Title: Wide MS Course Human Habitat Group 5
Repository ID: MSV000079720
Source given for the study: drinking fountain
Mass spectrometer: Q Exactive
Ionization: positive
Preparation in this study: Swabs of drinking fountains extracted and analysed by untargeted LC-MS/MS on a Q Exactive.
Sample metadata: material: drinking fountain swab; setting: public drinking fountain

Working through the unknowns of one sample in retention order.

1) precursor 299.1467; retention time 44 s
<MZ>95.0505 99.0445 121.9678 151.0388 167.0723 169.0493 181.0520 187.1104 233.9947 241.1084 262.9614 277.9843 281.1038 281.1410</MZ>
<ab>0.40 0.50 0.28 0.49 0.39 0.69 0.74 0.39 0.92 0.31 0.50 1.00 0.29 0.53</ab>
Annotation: By mass alone: 99.0445 C5H7O2+.

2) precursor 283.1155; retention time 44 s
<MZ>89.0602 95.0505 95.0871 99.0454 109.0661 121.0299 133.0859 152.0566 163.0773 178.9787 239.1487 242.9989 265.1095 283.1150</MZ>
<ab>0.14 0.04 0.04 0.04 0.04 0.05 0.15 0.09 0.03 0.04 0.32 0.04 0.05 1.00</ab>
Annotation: By mass alone: 89.0602 C4H9O2+. Often a marker: 89.0602 (polyethylene glycol unit); isomers are possible.

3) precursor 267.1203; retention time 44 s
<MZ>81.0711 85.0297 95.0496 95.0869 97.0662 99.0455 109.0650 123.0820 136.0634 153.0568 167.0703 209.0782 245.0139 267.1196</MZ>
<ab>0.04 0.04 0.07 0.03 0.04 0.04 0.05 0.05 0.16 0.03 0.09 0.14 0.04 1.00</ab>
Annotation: Tentative composition C12H20NaO5+. A better scan would help confirm this.

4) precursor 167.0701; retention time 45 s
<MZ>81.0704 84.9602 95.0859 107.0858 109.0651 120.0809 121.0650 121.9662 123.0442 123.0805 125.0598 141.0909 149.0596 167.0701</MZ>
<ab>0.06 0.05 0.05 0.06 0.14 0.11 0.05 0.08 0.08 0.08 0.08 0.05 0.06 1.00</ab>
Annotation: Losses from the precursor: H2O to 149.0596, C2H2O to 125.0598, CH2O2 to 121.0650, C3H2O3 to 81.0704. By mass alone: 125.0598 C7H9O2+, 123.0442 C7H7O2+, 121.0650 C8H9O+, 109.0651 C7H9O+, 107.0858 C8H11+, 95.0859 C7H11+, 81.0704 C6H9+.

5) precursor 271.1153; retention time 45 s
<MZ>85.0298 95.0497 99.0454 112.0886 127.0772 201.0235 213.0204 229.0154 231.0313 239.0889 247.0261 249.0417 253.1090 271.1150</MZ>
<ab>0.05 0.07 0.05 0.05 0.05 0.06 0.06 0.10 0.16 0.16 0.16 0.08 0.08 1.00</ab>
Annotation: Losses from the precursor: CH4O to 239.0889. By mass alone: 95.0497 C6H7O+.

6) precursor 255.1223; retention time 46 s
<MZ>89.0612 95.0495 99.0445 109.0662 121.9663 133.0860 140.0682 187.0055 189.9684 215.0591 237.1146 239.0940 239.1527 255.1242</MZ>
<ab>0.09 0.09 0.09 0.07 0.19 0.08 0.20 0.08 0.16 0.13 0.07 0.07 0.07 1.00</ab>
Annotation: By mass alone: 99.0445 C5H7O2+, 95.0495 C6H7O+.

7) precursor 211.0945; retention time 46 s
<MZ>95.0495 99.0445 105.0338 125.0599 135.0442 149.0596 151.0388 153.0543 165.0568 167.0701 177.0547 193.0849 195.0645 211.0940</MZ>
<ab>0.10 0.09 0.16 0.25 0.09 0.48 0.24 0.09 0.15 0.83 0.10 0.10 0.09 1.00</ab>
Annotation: Tentative composition C9H16NaO4+. The call may need more than this one scan.

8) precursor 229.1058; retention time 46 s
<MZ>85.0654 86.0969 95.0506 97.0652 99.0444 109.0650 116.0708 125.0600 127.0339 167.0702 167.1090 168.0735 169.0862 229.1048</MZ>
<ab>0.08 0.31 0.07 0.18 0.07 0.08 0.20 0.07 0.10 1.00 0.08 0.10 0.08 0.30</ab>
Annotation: By mass alone: 125.0600 C7H9O2+, 109.0650 C7H9O+, 99.0444 C5H7O2+, 97.0652 C6H9O+, 86.0969 C5H12N+, 85.0654 C5H9O+. Often a marker: 86.0969 (leucine or isoleucine immonium); isomers are possible.

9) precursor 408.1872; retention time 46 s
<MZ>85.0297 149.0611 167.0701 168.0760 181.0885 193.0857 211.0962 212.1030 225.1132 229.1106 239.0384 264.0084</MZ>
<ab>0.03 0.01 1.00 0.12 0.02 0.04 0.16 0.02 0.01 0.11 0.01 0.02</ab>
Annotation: [M+NH4]+ of C17H26O10; a weak lead is COc1cc(CC(O)CO)cc(OC)c1OC1OC(CO)C(O)C(O)C1O or something close to it.
Candidates for C17H26O10 [M+NH4]+, with the chance of each: COc1cc(CC(O)CO)cc(OC)c1OC1OC(CO)C(O)C(O)C1O: 0.53 | Todatriol glucoside, COc1cc(CC(O)COC2OC(CO)C(O)C(O)C2O)cc(O)c1OC: 0.10 | COc1cc(CC(O)COC2OC(CO)C(O)C(O)C2O)cc(OC)c1O: 0.06 | something else: 0.31
Fragment ions: m/z 167.0701 C9H11O3+ | m/z 193.0857 C11H13O3+ | m/z 211.0962 C11H15O4+ | m/z 229.1106 C14H15NO2+•

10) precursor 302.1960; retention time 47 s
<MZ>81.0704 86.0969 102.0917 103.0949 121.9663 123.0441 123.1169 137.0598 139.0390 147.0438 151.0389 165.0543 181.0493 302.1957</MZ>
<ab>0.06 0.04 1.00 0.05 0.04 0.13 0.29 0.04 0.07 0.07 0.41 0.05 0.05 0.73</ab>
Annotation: Likely CC1(C)CC(OC(=O)CCC(=O)O)CC(C)(C)N1CCO (C15H27NO5, [M+H]+).
Candidates for C15H27NO5 [M+H]+, with the chance of each: CC1(C)CC(OC(=O)CCC(=O)O)CC(C)(C)N1CCO: 0.71 | something else: 0.29
Fragment ions: m/z 81.0704 C6H9+ | m/z 102.0917 C5H12NO+ | m/z 123.0441 C7H7O2+ | m/z 123.1169 C9H15+ | m/z 137.0598 C8H9O2+ | m/z 139.0390 C7H7O3+ | m/z 147.0438 C9H7O2+ | m/z 151.0389 C8H7O3+ | m/z 165.0543 C9H9O3+ | m/z 302.1957 C15H28NO5+ precursor

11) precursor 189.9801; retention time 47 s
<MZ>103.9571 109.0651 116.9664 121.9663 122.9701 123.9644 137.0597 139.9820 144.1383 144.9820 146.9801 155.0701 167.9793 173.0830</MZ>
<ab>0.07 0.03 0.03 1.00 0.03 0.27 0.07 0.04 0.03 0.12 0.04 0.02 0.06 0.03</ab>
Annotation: Likely inorganic or metal-containing ion.

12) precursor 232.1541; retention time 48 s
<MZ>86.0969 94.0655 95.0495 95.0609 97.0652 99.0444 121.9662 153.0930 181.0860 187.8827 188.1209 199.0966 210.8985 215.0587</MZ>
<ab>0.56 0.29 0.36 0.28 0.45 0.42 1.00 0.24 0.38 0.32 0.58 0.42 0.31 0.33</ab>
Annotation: Tentative composition C11H22NO4+. Some main peaks are unassigned, so the spectrum may be mixed.

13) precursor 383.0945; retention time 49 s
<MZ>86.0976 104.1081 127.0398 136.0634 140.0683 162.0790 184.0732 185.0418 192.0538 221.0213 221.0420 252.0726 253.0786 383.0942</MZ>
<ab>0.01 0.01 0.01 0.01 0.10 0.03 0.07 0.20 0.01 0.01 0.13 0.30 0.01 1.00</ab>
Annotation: Tentative composition C15H20NaO10+.
Fragment ions: m/z 184.0732 C9H12O4+• | m/z 185.0418 C6H10NaO5+ | m/z 221.0420 C9H10NaO5+ | m/z 383.0942 C15H20NaO10+ precursor

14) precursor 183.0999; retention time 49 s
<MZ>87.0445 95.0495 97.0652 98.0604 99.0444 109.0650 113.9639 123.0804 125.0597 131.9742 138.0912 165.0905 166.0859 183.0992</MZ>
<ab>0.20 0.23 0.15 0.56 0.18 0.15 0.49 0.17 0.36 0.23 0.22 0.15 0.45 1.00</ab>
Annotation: Losses from the precursor: H2O to 165.0905. By mass alone: 125.0597 C7H9O2+, 109.0650 C7H9O+, 99.0444 C5H7O2+, 87.0445 C4H7O2+.

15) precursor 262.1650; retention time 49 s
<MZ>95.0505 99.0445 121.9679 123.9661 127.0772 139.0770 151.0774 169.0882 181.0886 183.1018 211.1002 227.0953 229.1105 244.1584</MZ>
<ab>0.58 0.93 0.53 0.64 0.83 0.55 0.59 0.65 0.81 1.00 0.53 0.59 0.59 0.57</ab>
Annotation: Ion C12H24NO5+, likely [M+NH4]+ of C12H20O5; structure open.

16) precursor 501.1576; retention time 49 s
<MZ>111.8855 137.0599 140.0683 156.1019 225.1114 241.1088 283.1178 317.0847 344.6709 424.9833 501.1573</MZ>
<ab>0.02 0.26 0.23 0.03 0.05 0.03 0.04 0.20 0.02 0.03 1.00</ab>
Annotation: [M+Na]+ of C20H30O13; a weak lead is Kelampayoside A, COc1cc(OC2OC(COC3OCC(O)(CO)C3O)C(O)C(O)C2O)cc(OC)c1OC or something close to it.
Candidates for C20H30O13 [M+Na]+, with the chance of each: Kelampayoside A, COc1cc(OC2OC(COC3OCC(O)(CO)C3O)C(O)C(O)C2O)cc(OC)c1OC: 0.14 | COc1cc(OC2OC(COC3OCC(O)C(O)C3O)C(O)C(O)C2O)cc(OC)c1OC: 0.04 | something else: 0.82
Fragment ions: m/z 137.0599 C8H9O2+ | m/z 225.1114 C12H17O4+ | m/z 283.1178 C14H19O6+ | m/z 317.0847 C11H18NaO9+ | m/z 501.1573 C20H30NaO13+ precursor

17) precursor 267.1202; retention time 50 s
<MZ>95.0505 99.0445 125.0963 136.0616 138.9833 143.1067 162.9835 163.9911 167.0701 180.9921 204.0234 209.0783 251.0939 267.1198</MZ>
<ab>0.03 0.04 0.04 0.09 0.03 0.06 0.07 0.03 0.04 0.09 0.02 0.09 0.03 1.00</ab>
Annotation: Ion C12H20NaO5+, likely [M+Na]+ of C12H20O5; structure open.

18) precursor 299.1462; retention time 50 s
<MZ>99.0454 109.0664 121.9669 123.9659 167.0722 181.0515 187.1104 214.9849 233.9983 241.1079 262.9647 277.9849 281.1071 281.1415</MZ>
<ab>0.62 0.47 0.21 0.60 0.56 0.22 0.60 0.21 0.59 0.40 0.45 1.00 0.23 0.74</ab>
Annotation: Not annotated.

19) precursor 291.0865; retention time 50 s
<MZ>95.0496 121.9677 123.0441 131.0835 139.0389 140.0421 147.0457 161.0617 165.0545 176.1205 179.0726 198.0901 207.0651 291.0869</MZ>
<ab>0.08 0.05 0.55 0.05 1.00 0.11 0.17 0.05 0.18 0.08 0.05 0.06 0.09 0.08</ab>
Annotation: Likely epicatechin, Oc1cc(O)c2c(c1)OC(c1ccc(O)c(O)c1)C(O)C2 (C15H14O6, [M+H]+). A better scan would help confirm this.
Candidates for C15H14O6 [M+H]+, with the chance of each: epicatechin, Oc1cc(O)c2c(c1)OC(c1ccc(O)c(O)c1)C(O)C2: 0.73 | Oc1cc(O)c(CC2OC2c2ccc(O)c(O)c2)c(O)c1: 0.03 | something else: 0.24
Fragment ions: m/z 95.0496 C6H7O+ | m/z 123.0441 C7H7O2+ | m/z 139.0389 C7H7O3+ | m/z 165.0545 C9H9O3+ | m/z 207.0651 C11H11O4+ (loss of C4H4O2) | m/z 291.0869 C15H15O6+ precursor

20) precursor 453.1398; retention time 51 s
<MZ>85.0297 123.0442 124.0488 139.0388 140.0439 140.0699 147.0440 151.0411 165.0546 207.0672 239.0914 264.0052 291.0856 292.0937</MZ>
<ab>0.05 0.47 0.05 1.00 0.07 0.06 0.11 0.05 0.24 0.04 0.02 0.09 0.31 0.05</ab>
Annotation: [M+H]+ of C21H24O11; a weak lead is Catechin 7-O-glucopyranoside, OCC1OC(Oc2cc(O)c3c(c2)OC(c2ccc(O)c(O)c2)C(O)C3)C(O)C(O)C1O or something close to it. Class: Flavonoids.
Candidates for C21H24O11 [M+H]+, with the chance of each: Catechin 7-O-glucopyranoside, OCC1OC(Oc2cc(O)c3c(c2)OC(c2ccc(O)c(O)c2)C(O)C3)C(O)C(O)C1O: 0.50 | Catechin-5-O-glucoside, OCC1OC(Oc2cc(O)cc3c2CC(O)C(c2ccc(O)c(O)c2)O3)C(O)C(O)C1O: 0.17 | Catechin 4'-O-glucopyranoside, OCC1OC(Oc2ccc(C3Oc4cc(O)cc(O)c4CC3O)cc2O)C(O)C(O)C1O: 0.07 | Catechin 3'-glucoside, OCC1OC(Oc2cc(C3Oc4cc(O)cc(O)c4CC3O)ccc2O)C(O)C(O)C1O: 0.05 | something else: 0.21
Fragment ions: m/z 123.0442 C7H7O2+ | m/z 139.0388 C7H7O3+ | m/z 147.0440 C9H7O2+ | m/z 165.0546 C9H9O3+ | m/z 291.0856 C15H15O6+

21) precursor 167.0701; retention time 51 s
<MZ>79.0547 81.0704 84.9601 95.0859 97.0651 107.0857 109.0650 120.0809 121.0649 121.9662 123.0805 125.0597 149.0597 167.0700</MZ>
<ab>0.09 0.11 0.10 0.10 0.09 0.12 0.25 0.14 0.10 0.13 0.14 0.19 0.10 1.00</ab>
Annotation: Losses from the precursor: H2O to 149.0597, C2H2O to 125.0597, CH2O2 to 121.0649, C3H2O3 to 81.0704. By mass alone: 125.0597 C7H9O2+, 121.0649 C8H9O+, 109.0650 C7H9O+, 107.0857 C8H11+, 97.0651 C6H9O+, 95.0859 C7H11+, 81.0704 C6H9+, 79.0547 C6H7+.

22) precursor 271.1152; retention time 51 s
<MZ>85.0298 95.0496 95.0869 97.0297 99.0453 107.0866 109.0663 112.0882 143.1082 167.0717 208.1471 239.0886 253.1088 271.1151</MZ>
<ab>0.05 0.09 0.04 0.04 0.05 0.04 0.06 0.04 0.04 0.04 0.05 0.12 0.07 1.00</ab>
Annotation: Likely inorganic or metal-containing ion. A better scan would help confirm this.

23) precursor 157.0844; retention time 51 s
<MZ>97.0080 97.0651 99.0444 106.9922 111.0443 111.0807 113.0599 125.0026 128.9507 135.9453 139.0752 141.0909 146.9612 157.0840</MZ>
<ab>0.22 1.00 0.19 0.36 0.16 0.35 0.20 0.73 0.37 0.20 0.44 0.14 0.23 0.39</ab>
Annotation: Losses from the precursor: H2O to 139.0752. By mass alone: 113.0599 C6H9O2+, 111.0807 C7H11O+, 111.0443 C6H7O2+, 99.0444 C5H7O2+, 97.0651 C6H9O+.

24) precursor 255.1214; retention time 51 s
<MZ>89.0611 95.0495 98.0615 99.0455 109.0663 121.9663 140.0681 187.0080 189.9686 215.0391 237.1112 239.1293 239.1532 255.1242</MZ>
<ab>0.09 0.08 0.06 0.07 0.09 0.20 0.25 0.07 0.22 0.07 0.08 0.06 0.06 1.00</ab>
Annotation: Losses from the precursor: H2O to 237.1112. By mass alone: 95.0495 C6H7O+.

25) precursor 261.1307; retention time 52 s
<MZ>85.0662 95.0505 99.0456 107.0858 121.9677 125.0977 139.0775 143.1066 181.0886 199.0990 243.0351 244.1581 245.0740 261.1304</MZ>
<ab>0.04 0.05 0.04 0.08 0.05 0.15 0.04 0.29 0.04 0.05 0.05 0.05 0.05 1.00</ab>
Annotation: By mass alone: 107.0858 C8H11+.

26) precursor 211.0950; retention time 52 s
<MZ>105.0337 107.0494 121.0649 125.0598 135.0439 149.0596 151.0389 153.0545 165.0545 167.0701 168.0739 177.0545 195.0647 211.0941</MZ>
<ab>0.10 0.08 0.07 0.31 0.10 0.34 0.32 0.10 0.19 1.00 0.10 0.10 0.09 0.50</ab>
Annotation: Losses from the precursor: C2H6O to 165.0545. By mass alone: 125.0598 C7H9O2+, 121.0649 C8H9O+, 107.0494 C7H7O+. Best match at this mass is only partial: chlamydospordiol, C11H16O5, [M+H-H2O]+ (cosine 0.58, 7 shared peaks). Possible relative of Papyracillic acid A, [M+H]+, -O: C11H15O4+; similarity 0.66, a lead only.

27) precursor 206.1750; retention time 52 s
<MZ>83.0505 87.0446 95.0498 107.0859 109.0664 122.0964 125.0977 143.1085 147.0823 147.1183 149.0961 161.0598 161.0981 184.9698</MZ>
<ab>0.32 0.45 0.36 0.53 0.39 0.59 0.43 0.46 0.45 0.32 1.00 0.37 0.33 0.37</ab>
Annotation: Tentative composition C10H24NO3+. Some main peaks are unassigned, so the spectrum may be mixed.

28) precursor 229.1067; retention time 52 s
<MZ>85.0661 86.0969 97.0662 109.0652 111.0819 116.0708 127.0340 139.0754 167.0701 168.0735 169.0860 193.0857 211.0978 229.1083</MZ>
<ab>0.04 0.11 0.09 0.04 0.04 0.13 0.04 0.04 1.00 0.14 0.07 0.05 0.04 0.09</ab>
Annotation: By mass alone: 86.0969 C5H12N+.

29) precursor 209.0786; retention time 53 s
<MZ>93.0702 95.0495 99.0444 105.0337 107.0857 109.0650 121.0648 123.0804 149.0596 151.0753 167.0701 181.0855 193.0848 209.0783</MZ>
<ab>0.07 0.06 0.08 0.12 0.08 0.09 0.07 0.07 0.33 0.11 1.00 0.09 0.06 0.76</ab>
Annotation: Ion C9H14NaO4+, likely [M+Na]+ of C9H14O4; structure open. This ion alone may not settle the call.
Fragment ions: m/z 93.0702 C7H9+ | m/z 95.0495 C6H7O+ | m/z 99.0444 C5H7O2+ | m/z 105.0337 C7H5O+ | m/z 107.0857 C8H11+ | m/z 109.0650 C7H9O+ | m/z 121.0648 C8H9O+ (loss of CH5NaO3) | m/z 149.0596 C9H9O2+ (loss of H5NaO2) | m/z 151.0753 C9H11O2+ (loss of H3NaO2) | m/z 167.0701 C9H11O3+ (loss of H3NaO) | m/z 209.0783 C9H14NaO4+ precursor
